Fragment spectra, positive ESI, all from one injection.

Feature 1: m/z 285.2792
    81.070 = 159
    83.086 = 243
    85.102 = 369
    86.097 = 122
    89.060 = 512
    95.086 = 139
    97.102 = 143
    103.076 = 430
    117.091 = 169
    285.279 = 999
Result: Fragments with one fitting formula: 117.091 C6H13O2+, 103.076 C5H11O2+, 97.102 C7H13+, 89.060 C4H9O2+, 85.102 C6H13+, 83.086 C6H11+, 81.070 C6H9+. No confident formula. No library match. RT = 3 s

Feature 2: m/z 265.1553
    103.055 = 21
    118.086 = 17
    120.081 = 999 = C8H10N+
    166.086 = 108 = C9H12NO2+ loss of C5H9NO
    208.883 = 11
    219.150 = 35
    226.895 = 11
    265.154 = 107 = C14H21N2O3+ precursor
Result: Likely Phenylalanylvaline, CC(C)C(NC(=O)C(N)Cc1ccccc1)C(=O)O or a close isomer (C14H20N2O3, [M+H]+). Likely class: Carboxylic acids and derivatives. RT = 3 s.
Possible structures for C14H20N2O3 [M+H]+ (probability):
- Phenylalanylvaline, CC(C)C(NC(=O)C(N)Cc1ccccc1)C(=O)O (0.38)
- not listed (0.62)

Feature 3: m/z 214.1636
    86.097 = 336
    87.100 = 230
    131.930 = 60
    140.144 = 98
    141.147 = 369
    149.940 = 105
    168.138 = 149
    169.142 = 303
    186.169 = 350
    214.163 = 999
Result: Losses from the precursor: CO to 186.169, CH3NO to 169.142. Fragments with one fitting formula: 140.144 C9H18N+, 86.097 C5H12N+. No confident formula. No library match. RT = 4 s

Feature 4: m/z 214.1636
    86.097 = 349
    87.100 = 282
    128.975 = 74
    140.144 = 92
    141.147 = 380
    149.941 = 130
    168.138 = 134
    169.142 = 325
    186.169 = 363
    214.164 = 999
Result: Losses from the precursor: CO to 186.169, CH3NO to 169.142. Fragments with one fitting formula: 140.144 C9H18N+, 86.097 C5H12N+. No confident formula. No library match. RT = 14 s

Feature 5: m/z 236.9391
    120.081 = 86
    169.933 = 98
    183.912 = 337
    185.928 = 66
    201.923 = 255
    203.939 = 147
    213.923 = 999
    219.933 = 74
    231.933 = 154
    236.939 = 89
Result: Likely inorganic or metal-containing ion. RT = 14 s

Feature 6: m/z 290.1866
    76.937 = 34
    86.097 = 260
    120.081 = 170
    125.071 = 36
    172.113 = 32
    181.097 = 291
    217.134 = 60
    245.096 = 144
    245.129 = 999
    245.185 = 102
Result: Losses from the precursor: C2H7N to 245.129. Ranked ion formulas (unconfirmed): C16H24N3O2+ (64% of fragment height). If right, neutral C16H23N3O2, [M+H]+. Under C16H24N3O2+: assigned ions: 245.129 C14H17N2O2+, 217.134 C13H17N2O+, 181.097 C9H13N2O2+, 120.081 C8H10N+, 86.097 C5H12N+. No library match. RT = 16 s

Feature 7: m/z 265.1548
    118.087 = 19
    120.081 = 999 = C8H10N+
    166.087 = 102 = C9H12NO2+ loss of C5H9NO
    170.792 = 10
    171.206 = 10
    219.150 = 45 = C13H19N2O+ loss of CH2O2
    265.155 = 112 = C14H21N2O3+ precursor
Result: Likely Phenylalanylvaline, CC(C)C(NC(=O)C(N)Cc1ccccc1)C(=O)O or a close isomer (C14H20N2O3, [M+H]+). Likely class: Carboxylic acids and derivatives. RT = 17 s.
Possible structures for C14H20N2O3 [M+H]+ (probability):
- Phenylalanylvaline, CC(C)C(NC(=O)C(N)Cc1ccccc1)C(=O)O (0.40)
- not listed (0.60)

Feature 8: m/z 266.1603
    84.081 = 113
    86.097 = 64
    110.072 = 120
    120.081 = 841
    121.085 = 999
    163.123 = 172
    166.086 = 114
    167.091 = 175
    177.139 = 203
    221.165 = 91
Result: Fragments with one fitting formula: 163.123 C10H15N2+, 110.072 C5H8N3+, 86.097 C5H12N+, 84.081 C5H10N+. No confident formula. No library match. RT = 20 s

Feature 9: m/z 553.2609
    86.061 = 126 = C4H8NO+
    127.087 = 855 = C6H11N2O+
    132.066 = 143 = C5H10NO3+
    155.082 = 494 = C7H11N2O2+
    171.077 = 174 = C7H11N2O3+
    229.119 = 999 = C10H17N2O4+
    268.129 = 128 = C12H18N3O4+
    399.188 = 158 = C17H27N4O7+
    422.203 = 142 = C19H28N5O6+
    553.261 = 499 = C24H37N6O9+ precursor
Result: [M+H]+ of C24H36N6O9; a weak lead is NCC(=O)N1CCCC1C(=O)N1CC(O)CC1C(=O)NCC(=O)N1CCCC1C(=O)N1CC(O)CC1C(=O)O or something close to it. Likely class: Carboxylic acids and derivatives. RT = 22 s.
Possible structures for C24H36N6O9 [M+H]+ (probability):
- NCC(=O)N1CCCC1C(=O)N1CC(O)CC1C(=O)NCC(=O)N1CCCC1C(=O)N1CC(O)CC1C(=O)O (0.55)
- not listed (0.45)

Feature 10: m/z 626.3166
    86.061 = 217 = C4H8NO+
    116.071 = 136 = C5H10NO2+
    127.087 = 190 = C6H11N2O+
    155.082 = 245 = C7H11N2O2+
    171.077 = 389 = C7H11N2O3+
    173.092 = 178 = C7H13N2O3+
    189.087 = 491 = C7H13N2O4+
    270.145 = 390 = C12H20N3O4+
    286.140 = 999 = C12H20N3O5+
    456.209 = 718 = C19H30N5O8+
Result: C27H44N7O10+; most likely C27H43N7O10 as [M+H]+. No structure assigned. RT = 24 s

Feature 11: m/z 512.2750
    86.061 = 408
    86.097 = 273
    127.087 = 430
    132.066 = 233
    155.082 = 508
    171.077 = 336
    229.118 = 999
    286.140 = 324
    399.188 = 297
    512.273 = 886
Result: Fragments with one fitting formula: 171.077 C7H11N2O3+, 155.082 C7H11N2O2+, 132.066 C5H10NO3+, 127.087 C6H11N2O+, 86.097 C5H12N+, 86.061 C4H8NO+. Ranked ion formulas (unconfirmed): C28H38N3O6+ (91% of fragment height). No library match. RT = 26 s

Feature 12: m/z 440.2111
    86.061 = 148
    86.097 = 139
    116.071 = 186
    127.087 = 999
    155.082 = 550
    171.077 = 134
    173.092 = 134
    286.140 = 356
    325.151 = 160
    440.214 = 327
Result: Fragments with one fitting formula: 173.092 C7H13N2O3+, 171.077 C7H11N2O3+, 155.082 C7H11N2O2+, 127.087 C6H11N2O+, 116.071 C5H10NO2+, 86.097 C5H12N+. No confident formula. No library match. RT = 27 s

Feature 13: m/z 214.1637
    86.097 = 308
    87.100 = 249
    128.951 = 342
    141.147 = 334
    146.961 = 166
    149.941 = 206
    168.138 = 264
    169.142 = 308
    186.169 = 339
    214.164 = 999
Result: Losses from the precursor: CO to 186.169, CH3NO to 169.142. Fragments with one fitting formula: 86.097 C5H12N+. No confident formula. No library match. RT = 28 s

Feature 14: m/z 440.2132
    86.061 = 186 = C4H8NO+
    86.097 = 124 = C5H12N+
    116.071 = 216 = C5H10NO2+
    127.087 = 999 = C6H11N2O+
    155.082 = 633 = C7H11N2O2+
    171.076 = 120 = C7H11N2O3+
    173.093 = 151 = C7H13N2O3+
    286.140 = 381 = C12H20N3O5+
    325.151 = 186 = C14H21N4O5+
    440.214 = 321 = C19H30N5O7+ precursor
Result: Likely NCC(=O)N1CCCC1C(=O)N1CC(O)CC1C(=O)NCC(=O)N1CCCC1C(=O)O or a close isomer (C19H29N5O7, [M+H]+). RT = 28 s.
Possible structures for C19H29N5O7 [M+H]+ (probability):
- NCC(=O)N1CCCC1C(=O)N1CC(O)CC1C(=O)NCC(=O)N1CCCC1C(=O)O (0.70)
- not listed (0.30)

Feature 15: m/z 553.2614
    86.061 = 219 = C4H8NO+
    127.087 = 897 = C6H11N2O+
    132.065 = 133 = C5H10NO3+
    155.082 = 463 = C7H11N2O2+
    171.077 = 154 = C7H11N2O3+
    229.119 = 999 = C10H17N2O4+
    268.129 = 125 = C12H18N3O4+
    399.189 = 123 = C17H27N4O7+
    422.204 = 158 = C19H28N5O6+
    553.262 = 474 = C24H37N6O9+ precursor
Result: [M+H]+ of C24H36N6O9; a weak lead is NCC(=O)N1CCCC1C(=O)N1CC(O)CC1C(=O)NCC(=O)N1CCCC1C(=O)N1CC(O)CC1C(=O)O or something close to it. Likely class: Carboxylic acids and derivatives. RT = 28 s.
Possible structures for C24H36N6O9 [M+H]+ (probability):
- NCC(=O)N1CCCC1C(=O)N1CC(O)CC1C(=O)NCC(=O)N1CCCC1C(=O)N1CC(O)CC1C(=O)O (0.54)
- not listed (0.46)

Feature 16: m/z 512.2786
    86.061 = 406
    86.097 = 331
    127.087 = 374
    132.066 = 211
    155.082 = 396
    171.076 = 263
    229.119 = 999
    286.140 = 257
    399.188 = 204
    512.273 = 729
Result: Fragments with one fitting formula: 171.076 C7H11N2O3+, 155.082 C7H11N2O2+, 132.066 C5H10NO3+, 127.087 C6H11N2O+, 86.097 C5H12N+, 86.061 C4H8NO+. Ranked ion formulas (unconfirmed): C25H42N3O6S+ (97% of fragment height). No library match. RT = 29 s

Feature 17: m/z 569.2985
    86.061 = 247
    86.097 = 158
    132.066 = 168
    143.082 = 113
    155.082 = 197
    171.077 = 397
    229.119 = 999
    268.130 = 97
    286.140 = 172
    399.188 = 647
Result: Fragments with one fitting formula: 171.077 C7H11N2O3+, 155.082 C7H11N2O2+, 143.082 C6H11N2O2+, 132.066 C5H10NO3+, 86.097 C5H12N+. No confident formula. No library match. RT = 30 s

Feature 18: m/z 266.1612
    84.081 = 163 = C5H10N+
    110.072 = 547 = C5H8N3+
    120.081 = 329 = C8H10N+
    121.085 = 412
    129.103 = 246 = C6H13N2O+
    218.984 = 177
    219.985 = 999
    242.895 = 259
    249.135 = 261 = C12H17N4O2+ loss of NH3
    266.161 = 347 = C12H20N5O2+ precursor
Result: Ion formula probably C12H20N5O2+. Another ion of the same compound would help confirm this. RT = 33 s

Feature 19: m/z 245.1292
    86.097 = 999 = C5H12N+
    120.081 = 491 = C8H10N+
    154.074 = 177 = C7H10N2O2+•
    172.112 = 84 = C12H14N+ loss of C2H3NO2
    203.972 = 71
    217.134 = 159 = C13H17N2O+ loss of CO
    220.981 = 72
    221.931 = 551
    221.982 = 410
    245.129 = 841 = C14H17N2O2+ precursor
Result: Likely cyclo(L-Phe-D-Pro), O=C1NC(Cc2ccccc2)C(=O)N2CCCC12 or a close isomer (C14H16N2O2, [M+H]+). Likely class: Carboxylic acids and derivatives. RT = 35 s.
Possible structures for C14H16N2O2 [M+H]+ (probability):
- cyclo(L-Phe-D-Pro), O=C1NC(Cc2ccccc2)C(=O)N2CCCC12 (0.72)
- not listed (0.28)

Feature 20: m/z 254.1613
    98.060 = 30
    125.071 = 34 = C6H9N2O+
    166.134 = 41 = C9H16N3+ loss of C2H4N2O2
    167.118 = 118 = C9H15N2O+ loss of C2H5N3O
    194.129 = 356 = C10H16N3O+ loss of CH4N2O
    195.113 = 774 = C10H15N2O2+ loss of CH5N3
    212.139 = 16
    220.108 = 30
    237.135 = 67 = C11H17N4O2+ loss of NH3
    254.161 = 999 = C11H20N5O2+ precursor
Result: [M+H]+ of C11H19N5O2; a weak lead is Verpacamide A, NC(N)=NCCCC1NC(=O)C2CCCN2C1=O or something close to it. Likely class: Carboxylic acids and derivatives. RT = 39 s.
Possible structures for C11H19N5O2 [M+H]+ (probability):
- Verpacamide A, NC(N)=NCCCC1NC(=O)C2CCCN2C1=O (0.60)
- not listed (0.40)

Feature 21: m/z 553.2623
    127.087 = 924 = C6H11N2O+
    132.066 = 144 = C5H10NO3+
    155.082 = 497 = C7H11N2O2+
    171.077 = 153 = C7H11N2O3+
    229.118 = 999 = C10H17N2O4+
    268.129 = 143 = C12H18N3O4+
    325.151 = 128
    399.188 = 177 = C17H27N4O7+
    422.203 = 138 = C19H28N5O6+
    553.263 = 480 = C24H37N6O9+ precursor
Result: [M+H]+ of C24H36N6O9; a weak lead is NCC(=O)N1CCCC1C(=O)N1CC(O)CC1C(=O)NCC(=O)N1CCCC1C(=O)N1CC(O)CC1C(=O)O or something close to it. Likely class: Carboxylic acids and derivatives. RT = 41 s.
Possible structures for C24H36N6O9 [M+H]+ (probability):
- NCC(=O)N1CCCC1C(=O)N1CC(O)CC1C(=O)NCC(=O)N1CCCC1C(=O)N1CC(O)CC1C(=O)O (0.55)
- not listed (0.45)

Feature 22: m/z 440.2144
    86.061 = 123 = C4H8NO+
    116.071 = 151 = C5H10NO2+
    127.087 = 999 = C6H11N2O+
    155.082 = 574 = C7H11N2O2+
    171.076 = 129 = C7H11N2O3+
    173.092 = 119 = C7H13N2O3+
    268.129 = 99 = C12H18N3O4+
    286.140 = 341 = C12H20N3O5+
    325.151 = 163 = C14H21N4O5+
    440.214 = 262 = C19H30N5O7+ precursor
Result: Likely NCC(=O)N1CCCC1C(=O)N1CC(O)CC1C(=O)NCC(=O)N1CCCC1C(=O)O or a close isomer (C19H29N5O7, [M+H]+). RT = 41 s.
Possible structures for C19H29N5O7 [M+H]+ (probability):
- NCC(=O)N1CCCC1C(=O)N1CC(O)CC1C(=O)NCC(=O)N1CCCC1C(=O)O (0.72)
- not listed (0.28)

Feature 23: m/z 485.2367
    86.061 = 248 = C4H8NO+
    127.087 = 188 = C6H11N2O+
    155.082 = 137 = C7H11N2O2+
    171.077 = 173 = C7H11N2O3+
    173.092 = 123 = C7H13N2O3+
    226.119 = 167 = C10H16N3O3+
    235.119 = 143 = C11H15N4O2+
    260.124 = 517 = C10H18N3O5+
    357.177 = 999 = C15H25N4O6+
    485.235 = 176 = C20H33N6O8+ precursor
Result: C20H33N6O8+; most likely C20H32N6O8 as [M+H]+. No structure assigned. Likely class: Polypeptides. RT = 44 s

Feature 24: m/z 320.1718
    98.060 = 72 = C5H8NO+
    136.076 = 38 = C8H10NO+
    155.082 = 32
    216.102 = 46 = C13H14NO2+
    232.144 = 25
    233.129 = 243 = C13H17N2O2+ loss of C2H5N3O
    260.139 = 65 = C14H18N3O2+ loss of CH4N2O
    261.123 = 905 = C14H17N2O3+ loss of CH5N3
    303.145 = 151 = C15H19N4O3+ loss of NH3
    320.172 = 999 = C15H22N5O3+ precursor
Result: Likely N=C(N)NCCCC1NC(=O)C(Cc2ccc(O)cc2)NC1=O or a close isomer (C15H21N5O3, [M+H]+). Likely class: Carboxylic acids and derivatives. RT = 44 s.
Possible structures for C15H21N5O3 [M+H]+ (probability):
- N=C(N)NCCCC1NC(=O)C(Cc2ccc(O)cc2)NC1=O (0.72)
- not listed (0.28)

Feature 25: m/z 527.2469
    86.061 = 307 = C4H8NO+
    116.071 = 263 = C5H10NO2+
    127.087 = 608 = C6H11N2O+
    155.082 = 452 = C7H11N2O2+
    171.077 = 349 = C7H11N2O3+
    173.092 = 222 = C7H13N2O3+
    229.118 = 564 = C10H17N2O4+
    286.140 = 736 = C12H20N3O5+
    383.193 = 999 = C17H27N4O6+
    527.247 = 571 = C22H35N6O9+ precursor
Result: Ion formula probably C22H35N6O9+. This scan alone may not settle the call. RT = 46 s

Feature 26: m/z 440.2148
    86.061 = 125 = C4H8NO+
    116.071 = 151 = C5H10NO2+
    127.087 = 999 = C6H11N2O+
    155.082 = 581 = C7H11N2O2+
    171.077 = 129 = C7H11N2O3+
    173.092 = 110 = C7H13N2O3+
    268.129 = 95 = C12H18N3O4+
    286.140 = 377 = C12H20N3O5+
    325.151 = 170 = C14H21N4O5+
    440.214 = 311 = C19H30N5O7+ precursor
Result: Likely NCC(=O)N1CCCC1C(=O)N1CC(O)CC1C(=O)NCC(=O)N1CCCC1C(=O)O or a close isomer (C19H29N5O7, [M+H]+). RT = 47 s.
Possible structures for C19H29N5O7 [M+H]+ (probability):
- NCC(=O)N1CCCC1C(=O)N1CC(O)CC1C(=O)NCC(=O)N1CCCC1C(=O)O (0.72)
- not listed (0.28)

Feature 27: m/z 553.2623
    86.061 = 133 = C4H8NO+
    127.087 = 952 = C6H11N2O+
    132.066 = 142 = C5H10NO3+
    155.082 = 490 = C7H11N2O2+
    171.076 = 175 = C7H11N2O3+
    229.118 = 999 = C10H17N2O4+
    325.151 = 134
    399.188 = 172 = C17H27N4O7+
    422.204 = 152 = C19H28N5O6+
    553.262 = 507 = C24H37N6O9+ precursor
Result: [M+H]+ of C24H36N6O9; a weak lead is NCC(=O)N1CCCC1C(=O)N1CC(O)CC1C(=O)NCC(=O)N1CCCC1C(=O)N1CC(O)CC1C(=O)O or something close to it. Likely class: Carboxylic acids and derivatives. RT = 47 s.
Possible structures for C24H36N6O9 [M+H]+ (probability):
- NCC(=O)N1CCCC1C(=O)N1CC(O)CC1C(=O)NCC(=O)N1CCCC1C(=O)N1CC(O)CC1C(=O)O (0.55)
- not listed (0.45)

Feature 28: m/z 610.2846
    86.061 = 177 = C4H8NO+
    127.087 = 999 = C6H11N2O+
    155.082 = 508 = C7H11N2O2+
    171.076 = 201 = C7H11N2O3+
    189.087 = 561 = C7H13N2O4+
    250.119 = 143 = C12H16N3O3+
    268.129 = 156 = C12H18N3O4+
    286.140 = 928 = C12H20N3O5+
    456.209 = 156 = C19H30N5O8+
    610.284 = 681 = C26H40N7O10+ precursor
Result: [M+H]+ of C26H39N7O10; a weak lead is NCC(=O)N1CCCC1C(=O)N1CC(O)CC1C(=O)NCC(=O)N1CCCC1C(=O)N1CC(O)CC1C(=O)NCC(=O)O or something close to it. RT = 48 s.
Possible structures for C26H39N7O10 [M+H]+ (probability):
- NCC(=O)N1CCCC1C(=O)N1CC(O)CC1C(=O)NCC(=O)N1CCCC1C(=O)N1CC(O)CC1C(=O)NCC(=O)O (0.62)
- not listed (0.38)

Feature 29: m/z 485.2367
    86.061 = 206 = C4H8NO+
    116.071 = 67 = C5H10NO2+
    127.087 = 133 = C6H11N2O+
    155.082 = 110 = C7H11N2O2+
    171.076 = 155 = C7H11N2O3+
    173.092 = 64 = C7H13N2O3+
    226.119 = 146 = C10H16N3O3+
    260.124 = 556 = C10H18N3O5+
    357.177 = 999 = C15H25N4O6+
    485.236 = 144 = C20H33N6O8+ precursor
Result: C20H33N6O8+; most likely C20H32N6O8 as [M+H]+. No structure assigned. Likely class: Polypeptides. RT = 49 s

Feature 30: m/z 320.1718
    98.060 = 82 = C5H8NO+
    136.076 = 38 = C8H10NO+
    155.082 = 32
    216.102 = 50 = C13H14NO2+
    232.145 = 26
    233.129 = 261 = C13H17N2O2+ loss of C2H5N3O
    260.139 = 61 = C14H18N3O2+ loss of CH4N2O
    261.123 = 938 = C14H17N2O3+ loss of CH5N3
    303.145 = 160 = C15H19N4O3+ loss of NH3
    320.172 = 999 = C15H22N5O3+ precursor
Result: Likely N=C(N)NCCCC1NC(=O)C(Cc2ccc(O)cc2)NC1=O or a close isomer (C15H21N5O3, [M+H]+). Likely class: Carboxylic acids and derivatives. RT = 49 s.
Possible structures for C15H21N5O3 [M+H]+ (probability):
- N=C(N)NCCCC1NC(=O)C(Cc2ccc(O)cc2)NC1=O (0.72)
- not listed (0.28)

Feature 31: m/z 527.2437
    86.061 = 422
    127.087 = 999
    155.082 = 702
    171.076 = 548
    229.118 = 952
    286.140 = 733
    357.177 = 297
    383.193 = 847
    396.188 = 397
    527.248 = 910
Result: Fragments with one fitting formula: 171.076 C7H11N2O3+, 155.082 C7H11N2O2+, 127.087 C6H11N2O+, 86.061 C4H8NO+. No confident formula. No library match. RT = 51 s

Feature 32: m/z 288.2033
    84.081 = 186 = C5H10N+
    86.061 = 268 = C4H8NO+
    86.097 = 282 = C5H12N+
    112.087 = 96 = C5H10N3+
    129.102 = 136 = C6H13N2O+
    147.113 = 73 = C6H15N2O2+
    175.119 = 459 = C6H15N4O2+
    229.155 = 78 = C11H21N2O3+ loss of CH5N3
    271.176 = 184 = C12H23N4O3+ loss of NH3
    288.203 = 999 = C12H26N5O3+ precursor
Result: Likely isoleucylarginine, CCC(C)C(N)C(=O)NC(CCCN=C(N)N)C(=O)O or a close isomer (C12H25N5O3, [M+H]+). Likely class: Carboxylic acids and derivatives. RT = 51 s.
Possible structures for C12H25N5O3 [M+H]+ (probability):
- LR dipeptide, CC(C)CC(N)C(=O)NC(CCCN=C(N)N)C(=O)O (0.24)
- isoleucylarginine, CCC(C)C(N)C(=O)NC(CCCN=C(N)N)C(=O)O (0.13)
- not listed (0.63)

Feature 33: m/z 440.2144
    86.061 = 119 = C4H8NO+
    116.071 = 154 = C5H10NO2+
    127.087 = 999 = C6H11N2O+
    155.082 = 574 = C7H11N2O2+
    171.076 = 128 = C7H11N2O3+
    173.092 = 111 = C7H13N2O3+
    268.129 = 99 = C12H18N3O4+
    286.140 = 359 = C12H20N3O5+
    325.151 = 168 = C14H21N4O5+
    440.214 = 298 = C19H30N5O7+ precursor
Result: Likely NCC(=O)N1CCCC1C(=O)N1CC(O)CC1C(=O)NCC(=O)N1CCCC1C(=O)O or a close isomer (C19H29N5O7, [M+H]+). RT = 52 s.
Possible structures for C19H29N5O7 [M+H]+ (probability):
- NCC(=O)N1CCCC1C(=O)N1CC(O)CC1C(=O)NCC(=O)N1CCCC1C(=O)O (0.72)
- not listed (0.28)

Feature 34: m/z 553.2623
    86.061 = 125 = C4H8NO+
    127.087 = 903 = C6H11N2O+
    132.066 = 146 = C5H10NO3+
    155.082 = 480 = C7H11N2O2+
    171.076 = 153 = C7H11N2O3+
    229.118 = 999 = C10H17N2O4+
    268.129 = 133 = C12H18N3O4+
    399.188 = 183 = C17H27N4O7+
    422.204 = 155 = C19H28N5O6+
    553.262 = 511 = C24H37N6O9+ precursor
Result: [M+H]+ of C24H36N6O9; a weak lead is NCC(=O)N1CCCC1C(=O)N1CC(O)CC1C(=O)NCC(=O)N1CCCC1C(=O)N1CC(O)CC1C(=O)O or something close to it. Likely class: Carboxylic acids and derivatives. RT = 52 s.
Possible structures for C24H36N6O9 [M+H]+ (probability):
- NCC(=O)N1CCCC1C(=O)N1CC(O)CC1C(=O)NCC(=O)N1CCCC1C(=O)N1CC(O)CC1C(=O)O (0.55)
- not listed (0.45)

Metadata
Organism or sample type: Alteromonas
Acquired on: Q Exactive
Extract: PPL SPE, not acidified
Medium: iron-supplemented medium
Genotype: wild type
Method: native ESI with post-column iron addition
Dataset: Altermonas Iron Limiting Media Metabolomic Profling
